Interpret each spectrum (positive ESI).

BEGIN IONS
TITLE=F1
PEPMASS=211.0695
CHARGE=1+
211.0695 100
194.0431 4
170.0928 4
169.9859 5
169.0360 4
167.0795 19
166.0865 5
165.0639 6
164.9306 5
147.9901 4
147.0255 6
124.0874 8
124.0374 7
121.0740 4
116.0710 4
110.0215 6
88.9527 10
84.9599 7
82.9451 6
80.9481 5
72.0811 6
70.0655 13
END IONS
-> Likely formula C7H12N2O4 ([M+Na]+, ion C7H12N2NaO4+). A better scan would help confirm this. (p = 0.77). Retention 0.4 min.
Possible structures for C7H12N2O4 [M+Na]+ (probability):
  Aceglutamide, CC(=O)NC(CCC(N)=O)C(=O)O (6%)
  2-amino-4-(5-oxo-1,2-oxazolidin-2-yl)butanoic acid, NC(CCN1CCC(=O)O1)C(=O)O (4%)
  5-aminopiperidine-2,5-dicarboxylic acid, NC1(C(=O)O)CCC(C(=O)O)NC1 (4%)
  4-amino-1-methylpyrrolidine-2,4-dicarboxylic acid, CN1CC(N)(C(=O)O)CC1C(=O)O (3%)
  other (83%)
Peak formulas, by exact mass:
  m/z 211.0695 C7H12N2NaO4+ (precursor)
  m/z 194.0431 C7H9NNaO4+ (loss of NH3)
  m/z 167.0795 C6H12N2NaO2+ (loss of CO2)
  m/z 165.0639 C6H10N2NaO2+ (loss of CH2O2)
  m/z 124.0374 C4H7NNaO2+ (loss of C3H5NO2)
  m/z 121.0740 C5H10N2Na+ (loss of C2H2O4)
  m/z 116.0710 C5H10NO2+ (loss of C2H2NNaO2)
  m/z 110.0215 C3H5NNaO2+ (loss of C4H7NO2)
  m/z 72.0811 C4H10N+ (loss of C3H2NNaO4)
  m/z 70.0655 C4H8N+ (loss of C3H4NNaO4)

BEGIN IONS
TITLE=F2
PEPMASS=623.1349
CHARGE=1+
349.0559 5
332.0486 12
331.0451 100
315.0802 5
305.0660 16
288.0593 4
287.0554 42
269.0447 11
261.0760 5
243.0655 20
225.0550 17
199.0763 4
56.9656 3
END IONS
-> Ranked ion formulas (unconfirmed): C38H23O9+ (score 0.16, explains 92%). Retention 0.4 min.

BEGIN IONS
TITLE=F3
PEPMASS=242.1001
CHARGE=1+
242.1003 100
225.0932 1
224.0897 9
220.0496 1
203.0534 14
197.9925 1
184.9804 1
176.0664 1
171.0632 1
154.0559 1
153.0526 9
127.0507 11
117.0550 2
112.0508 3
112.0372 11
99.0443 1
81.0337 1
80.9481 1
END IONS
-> [M+Na]+ of C9H17NO5, probably pantothenic acid, CC(C)(CO)C(O)C(=O)NCCC(=O)O. (p = 0.77). Retention 0.5 min.
Possible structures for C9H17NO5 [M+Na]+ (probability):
  pantothenic acid, CC(C)(CO)C(O)C(=O)NCCC(=O)O (77%)
  CC(C)(CO)C(O)C(=O)OCCC(N)=O (3%)
  other (20%)
Peak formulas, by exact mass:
  m/z 242.1003 C9H17NNaO5+ (precursor)
  m/z 224.0897 C9H15NNaO4+ (loss of H2O)
  m/z 171.0632 C6H12NaO4+ (loss of C3H5NO)
  m/z 153.0526 C6H10NaO3+ (loss of C3H7NO2)
  m/z 117.0550 C5H9O3+ (loss of C4H8NNaO2)
  m/z 112.0372 C3H7NNaO2+ (loss of C6H10O3)
  m/z 99.0443 C5H7O2+ (loss of C4H10NNaO3)
  m/z 81.0337 C5H5O+ (loss of C4H12NNaO4)

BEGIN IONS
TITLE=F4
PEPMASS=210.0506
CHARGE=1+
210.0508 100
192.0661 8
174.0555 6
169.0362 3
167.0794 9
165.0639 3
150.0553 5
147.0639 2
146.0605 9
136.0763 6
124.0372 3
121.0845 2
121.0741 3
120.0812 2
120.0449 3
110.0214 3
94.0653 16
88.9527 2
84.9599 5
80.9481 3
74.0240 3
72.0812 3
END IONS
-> Low-mass fragments fit 74.0240 C2H4NO2+. Retention 0.5 min.

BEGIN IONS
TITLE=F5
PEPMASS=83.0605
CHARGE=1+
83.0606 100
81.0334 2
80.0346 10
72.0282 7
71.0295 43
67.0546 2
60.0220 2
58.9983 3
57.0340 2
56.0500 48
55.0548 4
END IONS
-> Likely formula C4H6N2 ([M+H]+, ion C4H7N2+). Retention 0.4 min.

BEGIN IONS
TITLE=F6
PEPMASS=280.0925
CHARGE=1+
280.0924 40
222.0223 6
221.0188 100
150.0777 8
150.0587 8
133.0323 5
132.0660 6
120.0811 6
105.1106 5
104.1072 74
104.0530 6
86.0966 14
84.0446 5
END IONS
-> Likely Glycero-3-phosphocholine, C[N+](C)(C)CCOP(=O)([O-])OCC(O)CO or a close isomer (C8H20NO6P, [M+Na]+). (p = 0.76). Retention 0.5 min.
Possible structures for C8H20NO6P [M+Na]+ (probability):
  Glycero-3-phosphocholine, C[N+](C)(C)CCOP(=O)([O-])OCC(O)CO (41%)
  beta-glycerylphosphocholine, C[N+](C)(C)CCOP(=O)([O-])OC(CO)CO (5%)
  other (54%)
Peak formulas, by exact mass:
  m/z 280.0924 C8H20NNaO6P+ (precursor)
  m/z 221.0188 C5H11NaO6P+ (loss of C3H9N)
  m/z 132.0660 C5H10NO3+ (loss of C3H10NaO3P)
  m/z 120.0811 C8H10N+ (loss of H10NaO6P)
  m/z 104.1072 C5H14NO+ (loss of C3H6NaO5P)
  m/z 86.0966 C5H12N+ (loss of C3H8NaO6P)
  m/z 84.0446 C4H6NO+ (loss of C4H14NaO5P)

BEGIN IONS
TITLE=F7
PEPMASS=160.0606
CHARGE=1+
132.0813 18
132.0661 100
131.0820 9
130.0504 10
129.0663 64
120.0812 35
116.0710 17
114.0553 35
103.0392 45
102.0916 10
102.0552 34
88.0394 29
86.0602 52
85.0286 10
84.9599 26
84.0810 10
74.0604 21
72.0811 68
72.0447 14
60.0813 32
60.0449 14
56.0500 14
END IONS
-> Ion formula probably C6H10NO4+. (p = 0.65). Retention 0.5 min.
Possible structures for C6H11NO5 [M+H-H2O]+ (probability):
  N-(2-hydroxyethyl)iminodiacetic acid, O=C(O)CN(CCO)CC(=O)O (15%)
  other (85%)
Peak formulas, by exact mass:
  m/z 132.0661 C5H10NO3+ (loss of CO)
  m/z 130.0504 C5H8NO3+ (loss of CH2O)
  m/z 116.0710 C5H10NO2+ (loss of CO2)
  m/z 114.0553 C5H8NO2+ (loss of CH2O2)
  m/z 103.0392 C4H7O3+ (loss of C2H3NO)
  m/z 102.0552 C4H8NO2+ (loss of C2H2O2)
  m/z 88.0394 C3H6NO2+ (loss of C3H4O2)
  m/z 86.0602 C4H8NO+ (loss of C2H2O3)
  m/z 85.0286 C4H5O2+ (loss of C2H5NO2)
  m/z 74.0604 C3H8NO+ (loss of C3H2O3)
  m/z 72.0811 C4H10N+ (loss of C2O4)
  m/z 72.0447 C3H6NO+ (loss of C3H4O3)
  m/z 60.0813 C3H10N+ (loss of C3O4)
  m/z 60.0449 C2H6NO+ (loss of C4H4O3)
  m/z 56.0500 C3H6N+ (loss of C3H4O4)

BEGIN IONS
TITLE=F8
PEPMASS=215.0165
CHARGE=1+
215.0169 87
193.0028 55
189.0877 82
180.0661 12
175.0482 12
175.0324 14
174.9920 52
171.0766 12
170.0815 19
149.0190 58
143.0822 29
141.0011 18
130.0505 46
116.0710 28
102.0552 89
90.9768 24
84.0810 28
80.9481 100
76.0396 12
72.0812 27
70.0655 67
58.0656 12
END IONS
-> Not annotated. Retention 0.4 min.

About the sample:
Species: Mus musculus
MS platform: Q Exactive
Preparation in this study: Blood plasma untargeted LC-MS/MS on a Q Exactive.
This injection: material: blood plasma; time: 10 weeks
Project: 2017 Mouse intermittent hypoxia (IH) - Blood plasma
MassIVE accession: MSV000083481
